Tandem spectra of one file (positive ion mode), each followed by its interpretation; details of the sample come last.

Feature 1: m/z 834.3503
85.029 (0.050) C4H5O2+,
97.065 (0.059) C6H9O+,
129.055 (0.026),
137.060 (0.039),
145.029 (0.025),
163.039 (1.000) C9H7O3+,
215.071 (0.048) C13H11O3+,
215.107 (0.037),
233.117 (0.114) C14H17O3+,
259.096 (0.240) C15H15O4+,
311.164 (0.033),
325.092 (0.155) C15H17O8+,
329.175 (0.060) C20H25O4+,
421.148 (0.034)
Call: Ion formula probably C41H56NO17+. Retention time: 4.5 min.

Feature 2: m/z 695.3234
271.060 (1.000) C15H11O5+,
272.063 (0.121),
327.017 (0.136) C7H12NaO13+,
345.028 (0.282) C7H14NaO14+,
346.032 (0.031),
363.038 (0.022),
469.204 (0.023),
579.060 (0.099),
580.063 (0.026),
695.323 (0.145) C33H52NaO14+ precursor
Call: Ion formula probably C33H52NaO14+. This ion alone may not settle the call. Retention time: 4.4 min.

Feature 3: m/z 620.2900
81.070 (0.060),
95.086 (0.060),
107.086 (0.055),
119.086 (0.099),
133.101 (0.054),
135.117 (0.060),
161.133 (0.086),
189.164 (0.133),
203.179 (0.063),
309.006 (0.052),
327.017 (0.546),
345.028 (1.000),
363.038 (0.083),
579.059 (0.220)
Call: Ion formula probably C28H46NO14+. A better scan would help confirm this. Retention time: 4.4 min.

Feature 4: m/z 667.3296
81.034 (0.023) C5H5O+,
85.029 (0.023) C4H5O2+,
93.071 (0.014) C7H9+,
97.029 (0.013) C5H5O2+,
107.086 (0.015) C8H11+,
135.117 (0.026) C10H15+,
185.042 (0.027) C6H10NaO5+,
193.123 (0.015) C12H17O2+,
221.116 (0.013) C11H18NaO3+,
243.085 (0.017) C9H16NaO6+,
405.225 (0.041) C21H34NaO6+,
439.194 (0.115) C20H32NaO9+,
469.204 (0.155) C21H34NaO10+,
667.330 (1.000) C32H52NaO13+ precursor
Call: Ion formula probably C32H52NaO13+. Retention time: 4.5 min.

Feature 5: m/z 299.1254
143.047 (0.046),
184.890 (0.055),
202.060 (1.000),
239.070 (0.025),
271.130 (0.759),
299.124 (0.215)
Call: Precursor loses CO to 271.130. Formula candidates: C11H24O7P+, score 0.24; C16H20NaO4+, score 0.11. Retention time: 4.9 min.

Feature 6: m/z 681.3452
81.034 (0.033) C5H5O+,
81.070 (0.023) C6H9+,
83.086 (0.014) C6H11+,
85.029 (0.022) C4H5O2+,
93.070 (0.015) C7H9+,
97.029 (0.019) C5H5O2+,
107.086 (0.016) C8H11+,
193.123 (0.013) C12H17O2+,
235.130 (0.022) C12H20NaO3+,
243.085 (0.019) C9H16NaO6+,
251.125 (0.014) C12H20NaO4+,
453.209 (0.108) C21H34NaO9+,
469.204 (0.165) C21H34NaO10+,
681.345 (1.000) C33H54NaO13+ precursor
Call: Likely formula C33H54O13 ([M+Na]+, ion C33H54NaO13+). Retention time: 4.7 min.

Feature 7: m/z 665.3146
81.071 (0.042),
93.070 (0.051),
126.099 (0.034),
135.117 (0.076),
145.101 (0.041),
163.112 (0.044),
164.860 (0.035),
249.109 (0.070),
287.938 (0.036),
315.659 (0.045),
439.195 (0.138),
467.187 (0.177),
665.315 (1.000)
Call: Low-mass fragments fit 163.112 C11H15O+, 135.117 C10H15+, 93.070 C7H9+. Retention time: 4.7 min.

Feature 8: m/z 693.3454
79.055 (0.021) C6H7+,
81.034 (0.023) C5H5O+,
85.029 (0.029) C4H5O2+,
91.055 (0.025) C7H7+,
93.071 (0.023) C7H9+,
97.029 (0.023) C5H5O2+,
105.070 (0.024) C8H9+,
133.101 (0.018) C10H13+,
147.117 (0.026) C11H15+,
193.122 (0.022) C12H17O2+,
243.083 (0.022),
465.209 (0.127) C22H34NaO9+,
469.204 (0.177) C21H34NaO10+,
693.345 (1.000) C34H54NaO13+ precursor
Call: Ion formula probably C34H54NaO13+. Retention time: 4.7 min.

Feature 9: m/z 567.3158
81.034 (0.009),
85.029 (0.017) C4H5O2+,
97.065 (0.013) C6H9O+,
163.040 (0.019) C9H7O3+,
251.127 (0.040),
259.098 (0.045),
283.152 (0.270) C13H24NaO5+,
307.153 (0.036) C15H24NaO5+,
339.177 (0.130) C16H28NaO6+,
349.171 (0.012),
477.249 (0.037),
549.271 (0.039),
567.316 (1.000) C28H48NaO10+ precursor
Call: Likely formula C28H48O10 ([M+Na]+, ion C28H48NaO10+). A better scan would help confirm this. Retention time: 4.7 min.

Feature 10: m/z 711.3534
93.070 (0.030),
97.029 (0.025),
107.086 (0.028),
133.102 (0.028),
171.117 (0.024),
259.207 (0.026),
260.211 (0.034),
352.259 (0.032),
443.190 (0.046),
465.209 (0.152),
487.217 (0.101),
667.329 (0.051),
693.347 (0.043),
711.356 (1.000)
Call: Low-mass fragments fit 171.117 C13H15+, 133.102 C10H13+, 107.086 C8H11+, 97.029 C5H5O2+, 93.070 C7H9+. Formula candidates: C34H56NaO14+, score 0.12. Retention time: 4.4 min.

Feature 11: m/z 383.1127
153.016 (0.047),
189.055 (0.067) C11H9O3+,
191.070 (0.044) C11H11O3+,
209.113 (0.027),
298.047 (0.020),
310.047 (0.060),
311.055 (0.260) C17H11O6+ loss of C4H8O,
323.055 (0.040),
339.086 (1.000) C19H15O6+ loss of C2H4O,
365.103 (0.034),
383.113 (0.258) C21H19O7+ precursor
Call: Ion formula probably C21H19O7+. Retention time: 4.5 min.

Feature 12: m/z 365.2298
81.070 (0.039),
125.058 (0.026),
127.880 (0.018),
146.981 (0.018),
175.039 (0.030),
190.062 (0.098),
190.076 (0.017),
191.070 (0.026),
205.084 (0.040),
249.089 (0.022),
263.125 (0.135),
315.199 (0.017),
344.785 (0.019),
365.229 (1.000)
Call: Ion formula probably C19H34NaO5+. This ion alone may not settle the call. Retention time: 4.7 min.

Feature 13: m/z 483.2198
155.031 (0.028) C5H8NaO4+,
199.021 (0.104) C6H8NaO6+,
215.017 (0.051) C6H8NaO7+,
217.032 (0.066) C6H10NaO7+,
233.027 (0.339) C6H10NaO8+,
235.042 (0.403) C6H12NaO8+,
243.172 (0.020) C15H24NaO+,
271.167 (0.024) C16H24NaO2+,
273.182 (0.035) C16H26NaO2+,
289.177 (0.125) C16H26NaO3+,
437.215 (0.121) C21H34NaO8+ loss of CH2O2,
447.198 (0.043),
465.207 (0.023),
483.220 (1.000) C22H36NaO10+ precursor
Call: Likely formula C22H36O10 ([M+Na]+, ion C22H36NaO10+). Retention time: 4.5 min.

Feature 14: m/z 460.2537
81.070 (0.794) C6H9+,
93.070 (0.423) C7H9+,
95.086 (0.861) C7H11+,
105.070 (0.756) C8H9+,
107.086 (1.000) C8H11+,
109.101 (0.841) C8H13+,
119.086 (0.760) C9H11+,
121.101 (0.481) C9H13+,
123.117 (0.313) C9H15+,
133.101 (0.500) C10H13+,
135.117 (0.268) C10H15+,
147.117 (0.855) C11H15+,
161.132 (0.385) C12H17+,
203.179 (0.693) C15H23+
Call: Ion formula probably C22H38NO9+. Retention time: 4.8 min.

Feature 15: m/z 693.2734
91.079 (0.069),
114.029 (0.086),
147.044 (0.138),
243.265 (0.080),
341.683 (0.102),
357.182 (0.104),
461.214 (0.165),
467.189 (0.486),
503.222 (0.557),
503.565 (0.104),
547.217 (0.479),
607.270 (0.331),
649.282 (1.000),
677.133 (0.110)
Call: Ion formula probably C32H46NaO15+. This ion alone may not settle the call. Retention time: 4.6 min.

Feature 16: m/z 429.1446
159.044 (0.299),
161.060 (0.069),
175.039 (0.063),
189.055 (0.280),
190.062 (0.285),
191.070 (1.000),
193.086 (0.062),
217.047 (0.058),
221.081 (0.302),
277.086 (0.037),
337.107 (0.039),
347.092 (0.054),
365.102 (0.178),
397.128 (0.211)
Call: Formula candidates: C15H30N2O8PS+, score 0.15. Retention time: 4.7 min.

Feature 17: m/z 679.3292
81.034 (0.037) C5H5O+,
85.029 (0.025) C4H5O2+,
91.055 (0.028) C7H7+,
97.029 (0.016) C5H5O2+,
105.070 (0.017) C8H9+,
129.070 (0.016) C10H9+,
133.101 (0.023) C10H13+,
147.117 (0.020) C11H15+,
157.101 (0.022) C12H13+,
193.122 (0.015) C12H17O2+,
243.083 (0.019),
451.193 (0.147) C21H32NaO9+,
469.204 (0.157) C21H34NaO10+,
679.329 (1.000) C33H52NaO13+ precursor
Call: Ion formula probably C33H52NaO13+. Retention time: 4.6 min.

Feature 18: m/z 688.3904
79.055 (0.341) C6H7+,
81.034 (0.389) C5H5O+,
91.055 (0.286) C7H7+,
93.070 (0.432) C7H9+,
105.070 (0.315) C8H9+,
147.117 (0.501) C11H15+,
171.117 (0.339) C13H15+,
193.122 (0.574) C12H17O2+,
211.133 (0.583) C12H19O3+,
267.159 (0.481) C15H23O4+,
281.175 (0.797) C16H25O4+,
285.169 (0.350) C15H25O5+,
473.289 (1.000),
491.301 (0.566) C28H43O7+
Call: Likely formula C34H54O13 ([M+NH4]+, ion C34H58NO13+). Retention time: 4.7 min.

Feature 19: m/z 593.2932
96.051 (0.054),
106.866 (0.049),
166.963 (0.254),
180.979 (0.115),
191.070 (0.102),
226.984 (0.086),
245.063 (0.148) C8H14NaO7+,
268.996 (0.057),
289.053 (1.000) C9H14NaO9+,
300.335 (0.055),
531.290 (0.073),
557.266 (0.089),
575.285 (0.279) C29H44NaO10+ loss of H2O,
593.293 (0.463) C29H46NaO11+ precursor
Call: Ion formula probably C29H46NaO11+. Retention time: 4.6 min.

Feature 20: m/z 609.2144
81.070 (0.071) C6H9+,
93.071 (0.094) C7H9+,
95.086 (0.117) C7H11+,
105.070 (0.048) C8H9+,
107.086 (0.128) C8H11+,
109.102 (0.077) C8H13+,
119.085 (0.045) C9H11+,
147.117 (0.047) C11H15+,
154.995 (0.054) C4H4NaO5+,
215.016 (1.000) C6H8NaO7+,
285.182 (0.079),
417.188 (0.732) C21H30NaO7+,
463.232 (0.047),
556.060 (0.036)
Call: Likely formula C27H38O14 ([M+Na]+, ion C27H38NaO14+). This ion alone may not settle the call. Retention time: 4.6 min.

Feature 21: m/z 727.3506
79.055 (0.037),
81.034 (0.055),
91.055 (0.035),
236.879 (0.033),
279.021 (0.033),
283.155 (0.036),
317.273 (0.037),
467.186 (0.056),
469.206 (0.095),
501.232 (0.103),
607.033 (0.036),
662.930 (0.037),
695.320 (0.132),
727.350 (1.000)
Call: Low-mass fragments fit 91.055 C7H7+, 81.034 C5H5O+, 79.055 C6H7+. Possible markers: 91.055 (benzyl or tropylium). Retention time: 4.4 min.

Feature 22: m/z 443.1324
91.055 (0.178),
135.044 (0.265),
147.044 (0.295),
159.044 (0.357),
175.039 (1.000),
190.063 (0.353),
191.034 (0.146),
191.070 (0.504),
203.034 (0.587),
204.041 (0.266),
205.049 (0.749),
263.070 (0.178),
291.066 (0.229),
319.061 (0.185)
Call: Precursor loses C6H12O6 to 263.070. Low-mass fragments fit 91.055 C7H7+. Possible markers: 91.055 (benzyl or tropylium). Retention time: 4.8 min.

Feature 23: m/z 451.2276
95.086 (0.036) C7H11+,
107.086 (0.031) C8H11+,
133.101 (0.039) C10H13+,
159.081 (0.046) C11H11O+,
173.096 (0.031) C12H13O+,
199.111 (0.031),
201.091 (0.042) C13H13O2+,
201.164 (0.039) C15H21+,
203.180 (0.040) C15H23+,
229.032 (0.181) C7H10NaO7+,
231.047 (0.194) C7H12NaO7+,
245.187 (0.041),
261.182 (0.086),
451.230 (1.000) C22H36NaO8+ precursor
Call: Likely formula C22H36O8 ([M+Na]+, ion C22H36NaO8+). Retention time: 4.4 min.

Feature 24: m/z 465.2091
203.105 (0.121) C11H16NaO2+,
215.053 (0.326) C7H12NaO6+,
255.136 (0.203) C15H20NaO2+,
273.146 (0.193) C15H22NaO3+,
289.178 (0.109) C16H26NaO3+,
291.158 (0.114) C15H24NaO4+,
323.055 (0.277),
375.215 (0.110) C20H32NaO5+ loss of C2H2O4,
377.156 (0.886),
379.138 (0.161),
387.086 (0.114),
429.188 (0.941),
447.198 (0.279) C22H32NaO8+ loss of H2O,
465.208 (1.000) C22H34NaO9+ precursor
Call: Likely formula C22H34O9 ([M+Na]+, ion C22H34NaO9+). Retention time: 4.6 min.

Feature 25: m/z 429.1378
159.044 (0.078) C10H7O2+,
175.040 (0.024) C10H7O3+,
189.055 (0.063) C11H9O3+,
190.062 (0.134) C11H10O3+•,
191.070 (0.194) C11H11O3+,
203.052 (0.019) C6H12NaO6+,
217.047 (0.161) C10H10NaO4+,
221.080 (0.025) C10H14NaO4+,
249.072 (0.055),
267.085 (0.028) C11H16NaO6+,
347.092 (0.019),
365.102 (0.037),
397.129 (0.028),
429.137 (1.000) C17H26NaO11+ precursor
Call: Ion formula probably C17H26NaO11+. Retention time: 4.6 min.
Possible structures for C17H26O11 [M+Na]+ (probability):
- Ipolamiide, COC(=O)C1=COC(OC2OC(CO)C(O)C(O)C2O)C2C(C)(O)CCC12O: 0.38
- Shanzhiside methyl ester, COC(=O)C1=COC(OC2OC(CO)C(O)C(O)C2O)C2C1C(O)CC2(C)O: 0.03
- not listed: 0.59

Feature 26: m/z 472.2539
85.029 (1.000) C4H5O2+,
87.009 (0.215) C3H3O3+,
97.029 (0.326) C5H5O2+,
105.019 (0.693) C3H5O4+,
109.029 (0.349) C6H5O2+,
127.039 (0.801) C6H7O3+,
145.049 (0.288) C6H9O4+,
147.117 (0.298) C11H15+,
159.030 (0.195) C6H7O5+,
169.014 (0.170) C7H5O5+,
189.164 (0.944) C14H21+,
217.160 (0.208) C15H21O+,
231.050 (0.283) C9H11O7+,
472.257 (0.166) C23H38NO9+ precursor
Call: Likely formula C23H34O9 ([M+NH4]+, ion C23H38NO9+). Retention time: 4.7 min.

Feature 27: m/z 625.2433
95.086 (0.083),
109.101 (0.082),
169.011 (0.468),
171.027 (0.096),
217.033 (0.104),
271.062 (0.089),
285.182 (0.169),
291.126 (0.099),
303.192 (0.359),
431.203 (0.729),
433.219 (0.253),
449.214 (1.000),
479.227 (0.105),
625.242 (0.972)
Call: Low-mass fragments fit 109.101 C8H13+, 95.086 C7H11+. Retention time: 4.6 min.

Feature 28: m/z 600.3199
95.086 (0.501) C7H11+,
119.086 (0.525) C9H11+,
133.101 (0.495) C10H13+,
147.117 (0.519) C11H15+,
149.132 (0.583) C11H17+,
159.117 (0.573) C12H15+,
161.132 (0.887) C12H17+,
173.132 (0.474) C13H17+,
187.148 (0.735) C14H19+,
189.164 (0.773) C14H21+,
199.148 (0.505) C15H19+,
207.174 (1.000) C14H23O+,
253.143 (0.481) C14H21O4+,
467.314 (0.634)
Call: Likely formula C30H46O9S ([M+NH4]+, ion C30H50NO9S+). Retention time: 4.8 min.

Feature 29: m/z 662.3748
81.034 (0.317) C5H5O+,
83.086 (0.193) C6H11+,
93.070 (0.258) C7H9+,
107.086 (0.263) C8H11+,
135.117 (0.605) C10H15+,
147.044 (0.191) C9H7O2+,
175.112 (0.178) C12H15O+,
193.122 (0.583) C12H17O2+,
211.133 (0.651) C12H19O3+,
255.158 (0.976),
267.159 (0.412) C15H23O4+,
285.169 (0.260) C15H25O5+,
447.273 (1.000),
465.284 (0.778) C26H41O7+
Call: Likely formula C32H52O13 ([M+NH4]+, ion C32H56NO13+). Retention time: 4.5 min.

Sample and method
Source: Stachytarpheta cayennensis
Mass spectrometer: Q Exactive
Latitude and longitude as deposited: 21.62 N, 158.02 W
Extract: methanol-water (4:1)
Method: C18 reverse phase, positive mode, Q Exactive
Material: plant
Data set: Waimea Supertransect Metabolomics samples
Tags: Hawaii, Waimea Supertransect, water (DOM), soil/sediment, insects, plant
